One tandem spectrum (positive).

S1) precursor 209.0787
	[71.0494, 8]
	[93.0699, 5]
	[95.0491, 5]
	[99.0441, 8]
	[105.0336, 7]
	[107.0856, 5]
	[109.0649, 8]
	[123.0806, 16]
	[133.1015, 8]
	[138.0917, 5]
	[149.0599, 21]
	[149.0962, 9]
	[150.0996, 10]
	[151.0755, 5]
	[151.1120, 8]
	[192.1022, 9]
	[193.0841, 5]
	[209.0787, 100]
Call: Likely formula C9H14O4 ([M+Na]+, ion C9H14NaO4+). Another ion of the same compound would help confirm this. (p = 0.83). Observed at 2.4 min.
Assigned peaks: m/z 71.0494 C4H7O+ (C5H7NaO3 lost) | m/z 93.0699 C7H9+ (C2H5NaO4 lost) | m/z 95.0491 C6H7O+ (C3H7NaO3 lost) | m/z 99.0441 C5H7O2+ (C4H7NaO2 lost) | m/z 105.0336 C7H5O+ (C2H9NaO3 lost) | m/z 107.0856 C8H11+ (CH3NaO4 lost) | m/z 109.0649 C7H9O+ (C2H5NaO3 lost) | m/z 123.0806 C8H11O+ (CH3NaO3 lost) | m/z 149.0599 C9H9O2+ (H5NaO2 lost) | m/z 151.0755 C9H11O2+ (H3NaO2 lost) | m/z 209.0787 C9H14NaO4+ (precursor)

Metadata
Organism: Homo sapiens
Acquired on: Q Exactive
Study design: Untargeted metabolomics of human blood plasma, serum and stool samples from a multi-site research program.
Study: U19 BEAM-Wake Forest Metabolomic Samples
